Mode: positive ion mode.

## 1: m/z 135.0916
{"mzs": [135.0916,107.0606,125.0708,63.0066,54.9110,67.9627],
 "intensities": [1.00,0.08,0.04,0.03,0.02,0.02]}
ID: Likely formula C8H10N2 ([M+H]+, ion C8H11N2+). RT = 2.2 min Energy setting: 50.

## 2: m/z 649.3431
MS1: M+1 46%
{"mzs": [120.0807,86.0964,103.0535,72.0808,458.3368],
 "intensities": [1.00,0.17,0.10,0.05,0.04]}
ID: Low-mass fragments fit 120.0807 C8H10N+, 86.0964 C5H12N+. Commonly read as 120.0807 (phenylalanine immonium), 86.0964 (leucine or isoleucine immonium), though other structures fit. RT = 2.3 min Energy setting: 50.

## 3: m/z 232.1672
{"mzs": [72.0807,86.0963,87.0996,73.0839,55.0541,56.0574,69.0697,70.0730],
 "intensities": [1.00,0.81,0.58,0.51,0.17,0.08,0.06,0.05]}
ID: Low-mass fragments fit 86.0963 C5H12N+, 72.0807 C4H10N+, 69.0697 C5H9+, 55.0541 C4H7+. Commonly read as 86.0963 (leucine or isoleucine immonium), though other structures fit. The spectrum may be mixed. RT = 2.2 min Energy setting: 50.

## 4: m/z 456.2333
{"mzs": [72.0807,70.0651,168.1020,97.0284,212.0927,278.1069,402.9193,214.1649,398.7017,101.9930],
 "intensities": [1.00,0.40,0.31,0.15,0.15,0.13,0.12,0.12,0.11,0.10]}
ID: Low-mass fragments fit 168.1020 C9H14NO2+, 97.0284 C5H5O2+, 72.0807 C4H10N+, 70.0651 C4H8N+. Commonly read as 70.0651 (proline immonium), though other structures fit. RT = 2.2 min Energy setting: 50.

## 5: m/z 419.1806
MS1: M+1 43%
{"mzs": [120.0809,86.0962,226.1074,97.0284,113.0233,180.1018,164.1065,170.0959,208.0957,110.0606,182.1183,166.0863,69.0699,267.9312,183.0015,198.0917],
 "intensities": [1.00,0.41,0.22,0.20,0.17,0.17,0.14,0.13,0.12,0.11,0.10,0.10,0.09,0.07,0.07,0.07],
 "label": ["C8H10N+","C5H12N+","C11H16NO4+","C5H5O2+","C5H5O3+","C10H14NO2+","C10H14NO+","C12H12N+","C11H14NO3+","C6H8NO+","C10H16NO2+","C9H12NO2+","C5H9+","","","C13H12NO+"]}
ID: Best ion formula, uncertain: C21H27N2O7+. RT = 2.2 min Energy setting: 50.

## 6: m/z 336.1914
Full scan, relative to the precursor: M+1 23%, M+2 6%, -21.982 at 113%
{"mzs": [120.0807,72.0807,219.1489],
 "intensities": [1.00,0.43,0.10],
 "label": ["C8H10N+","C4H10N+","C13H19N2O+"]}
ID: Likely formula C17H25N3O4 ([M+H]+, ion C17H26N3O4+). RT = 2.2 min Energy setting: 50.
Candidates for C17H25N3O4 [M+H]+, with the chance of each: Phe-Val-Ala, CC(NC(=O)C(NC(=O)C(N)Cc1ccccc1)C(C)C)C(=O)O: 0.30; Val-Phe-Ala, CC(NC(=O)C(Cc1ccccc1)NC(=O)C(N)C(C)C)C(=O)O: 0.09; Val-Ala-Phe, CC(NC(=O)C(N)C(C)C)C(=O)NC(Cc1ccccc1)C(=O)O: 0.04; not listed: 0.57

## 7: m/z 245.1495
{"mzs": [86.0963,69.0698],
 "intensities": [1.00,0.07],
 "label": ["C5H12N+","C5H9+"]}
ID: Likely formula C11H20N2O4 ([M+H]+, ion C11H21N2O4+). Likely class: Carboxylic acids and derivatives. The spectrum may be mixed. RT = 2.2 min Energy setting: 50.

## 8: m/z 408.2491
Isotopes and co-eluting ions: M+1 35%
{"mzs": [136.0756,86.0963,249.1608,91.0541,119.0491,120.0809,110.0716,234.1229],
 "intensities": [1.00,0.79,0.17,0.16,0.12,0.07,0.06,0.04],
 "label": ["C8H10NO+","C5H12N+","","C7H7+","C8H7O+","C8H10N+","C5H8N3+","C12H16N3O2+"]}
ID: [M+H]+ of C21H33N3O5; a weak lead is Neurotensin 11-13, CCC(C)C(NC(=O)C(N)Cc1ccc(O)cc1)C(=O)NC(CC(C)C)C(=O)O or something close to it. RT = 2.2 min Energy setting: 50.
Candidates for C21H33N3O5 [M+H]+, with the chance of each: Tyr-Leu-Leu, CC(C)CC(NC(=O)C(CC(C)C)NC(=O)C(N)Cc1ccc(O)cc1)C(=O)O: 0.19; Neurotensin 11-13, CCC(C)C(NC(=O)C(N)Cc1ccc(O)cc1)C(=O)NC(CC(C)C)C(=O)O: 0.12; Tyr-Leu-Ile, CCC(C)C(NC(=O)C(CC(C)C)NC(=O)C(N)Cc1ccc(O)cc1)C(=O)O: 0.05; not listed: 0.64

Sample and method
Instrument: Thermo Orbitrap Exploris 240
Sample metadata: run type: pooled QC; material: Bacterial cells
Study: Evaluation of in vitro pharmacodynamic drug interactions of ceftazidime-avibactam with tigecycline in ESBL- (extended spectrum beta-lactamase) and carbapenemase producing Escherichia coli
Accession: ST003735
